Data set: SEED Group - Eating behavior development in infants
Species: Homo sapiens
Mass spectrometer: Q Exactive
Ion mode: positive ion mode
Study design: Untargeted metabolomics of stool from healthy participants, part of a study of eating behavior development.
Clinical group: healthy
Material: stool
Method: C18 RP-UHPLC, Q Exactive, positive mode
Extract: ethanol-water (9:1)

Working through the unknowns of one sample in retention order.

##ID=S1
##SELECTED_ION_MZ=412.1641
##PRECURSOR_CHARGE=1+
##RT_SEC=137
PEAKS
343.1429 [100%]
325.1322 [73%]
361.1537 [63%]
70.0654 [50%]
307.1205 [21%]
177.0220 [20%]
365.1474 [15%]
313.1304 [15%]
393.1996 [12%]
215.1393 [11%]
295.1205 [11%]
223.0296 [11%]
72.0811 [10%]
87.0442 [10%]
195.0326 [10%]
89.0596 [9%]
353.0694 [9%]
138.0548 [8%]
Fragments with one fitting formula: 89.0596 C4H9O2+, 87.0442 C4H7O2+, 72.0811 C4H10N+, 70.0654 C4H8N+.

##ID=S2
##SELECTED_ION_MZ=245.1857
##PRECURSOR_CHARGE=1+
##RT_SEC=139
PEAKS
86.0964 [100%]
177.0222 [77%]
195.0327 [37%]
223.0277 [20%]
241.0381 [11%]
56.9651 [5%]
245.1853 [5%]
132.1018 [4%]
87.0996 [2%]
Tentatively Leucylleucine, CC(C)CC(N)C(=O)NC(CC(C)C)C(=O)O or a related isomer (C12H24N2O3, [M+H]+). Much of the strong signal is not assigned to this ion.

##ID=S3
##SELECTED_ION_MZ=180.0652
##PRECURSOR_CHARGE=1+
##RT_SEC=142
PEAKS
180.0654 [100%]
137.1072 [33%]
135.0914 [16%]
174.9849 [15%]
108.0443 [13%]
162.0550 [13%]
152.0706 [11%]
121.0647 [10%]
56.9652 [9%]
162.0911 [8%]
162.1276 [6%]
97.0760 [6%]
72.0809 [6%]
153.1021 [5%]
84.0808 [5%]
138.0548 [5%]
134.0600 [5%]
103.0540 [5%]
Tentative composition C9H10NO3+.

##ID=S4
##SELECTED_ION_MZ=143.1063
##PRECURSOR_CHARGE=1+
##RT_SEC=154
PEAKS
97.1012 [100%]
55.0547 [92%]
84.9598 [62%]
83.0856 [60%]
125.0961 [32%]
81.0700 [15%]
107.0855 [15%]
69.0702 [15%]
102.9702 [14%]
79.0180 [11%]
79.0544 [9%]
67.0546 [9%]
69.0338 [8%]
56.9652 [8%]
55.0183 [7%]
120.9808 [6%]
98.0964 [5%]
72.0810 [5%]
C8H15O2+; most likely C8H14O2 as [M+H]+. No structure assigned. Estimated probability 0.88.
Peak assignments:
125.0961 = C8H13O+ (H2O lost)
107.0855 = C8H11+ (2 H2O lost)
97.1012 = C7H13+ (CH2O2 lost)
83.0856 = C6H11+ (C2H4O2 lost)
81.0700 = C6H9+ (C2H6O2 lost)
79.0544 = C6H7+ (C2H8O2 lost)
69.0702 = C5H9+ (C3H6O2 lost)
69.0338 = C4H5O+ (C4H10O lost)
67.0546 = C5H7+ (C3H8O2 lost)
55.0547 = C4H7+ (C4H8O2 lost)
55.0183 = C3H3O+ (C5H12O lost)
Structure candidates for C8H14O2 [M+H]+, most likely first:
CCCC1CCCC(=O)O1 (11%)
something else (89%)

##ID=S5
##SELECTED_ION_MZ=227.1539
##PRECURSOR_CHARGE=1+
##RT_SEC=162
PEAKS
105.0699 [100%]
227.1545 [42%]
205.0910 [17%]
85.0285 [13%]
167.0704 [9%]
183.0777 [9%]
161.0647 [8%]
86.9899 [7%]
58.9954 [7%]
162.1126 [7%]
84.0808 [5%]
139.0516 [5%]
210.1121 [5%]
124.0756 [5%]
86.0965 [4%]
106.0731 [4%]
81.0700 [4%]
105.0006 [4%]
Tentative composition C15H19N2+. Another ion of the same compound would help confirm this. Estimated probability 0.76.
Peak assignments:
227.1545 = C15H19N2+ precursor
105.0699 = C8H9+ (C7H10N2 lost)
86.0965 = C5H12N+ (C10H7N lost)
84.0808 = C5H10N+ (C10H9N lost)

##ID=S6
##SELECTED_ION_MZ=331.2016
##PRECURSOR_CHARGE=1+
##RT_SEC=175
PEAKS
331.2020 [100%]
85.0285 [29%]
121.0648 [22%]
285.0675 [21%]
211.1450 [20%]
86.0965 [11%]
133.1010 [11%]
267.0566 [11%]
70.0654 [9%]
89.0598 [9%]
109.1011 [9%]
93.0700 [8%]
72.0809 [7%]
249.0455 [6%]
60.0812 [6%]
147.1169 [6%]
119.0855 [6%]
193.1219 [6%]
Tentative composition C19H27N2O3+. This scan alone may not settle the call. Estimated probability 0.76.
Peak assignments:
331.2020 = C19H27N2O3+ precursor
211.1450 = C11H19N2O2+ (C8H8O lost)
193.1219 = C12H17O2+ (C7H10N2O lost)
147.1169 = C11H15+ (C8H12N2O3 lost)
121.0648 = C8H9O+
119.0855 = C9H11+
109.1011 = C8H13+
93.0700 = C7H9+
86.0965 = C5H12N+
85.0285 = C4H5O2+
72.0809 = C4H10N+
70.0654 = C4H8N+
60.0812 = C3H10N+

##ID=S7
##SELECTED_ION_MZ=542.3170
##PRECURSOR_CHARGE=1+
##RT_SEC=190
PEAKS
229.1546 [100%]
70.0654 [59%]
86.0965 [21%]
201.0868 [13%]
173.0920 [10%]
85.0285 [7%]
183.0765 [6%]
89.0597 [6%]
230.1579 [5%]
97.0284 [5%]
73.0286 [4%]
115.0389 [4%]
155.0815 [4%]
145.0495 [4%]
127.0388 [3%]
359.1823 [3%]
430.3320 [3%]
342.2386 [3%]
C25H44N5O8+; most likely C25H43N5O8 as [M+H]+. No structure assigned. Estimated probability 0.80.
Peak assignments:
229.1546 = C11H21N2O3+
201.0868 = C8H13N2O4+
183.0765 = C8H11N2O3+
173.0920 = C7H13N2O3+
97.0284 = C5H5O2+
89.0597 = C4H9O2+
86.0965 = C5H12N+
85.0285 = C4H5O2+
73.0286 = C3H5O2+
70.0654 = C4H8N+

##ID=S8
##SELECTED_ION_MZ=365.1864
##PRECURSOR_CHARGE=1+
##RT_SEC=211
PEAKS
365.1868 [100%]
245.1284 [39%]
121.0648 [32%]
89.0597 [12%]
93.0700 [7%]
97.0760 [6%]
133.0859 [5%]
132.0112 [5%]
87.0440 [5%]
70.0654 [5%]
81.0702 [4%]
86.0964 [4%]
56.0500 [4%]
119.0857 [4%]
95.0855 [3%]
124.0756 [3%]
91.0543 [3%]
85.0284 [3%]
Fragments with one fitting formula: 124.0756 C7H10NO+, 121.0648 C8H9O+, 119.0857 C9H11+, 97.0760 C5H9N2+, 95.0855 C7H11+, 93.0700 C7H9+, 91.0543 C7H7+, 89.0597 C4H9O2+, 87.0440 C4H7O2+, 86.0964 C5H12N+, 85.0284 C4H5O2+, 81.0702 C6H9+, 70.0654 C4H8N+, 56.0500 C3H6N+.
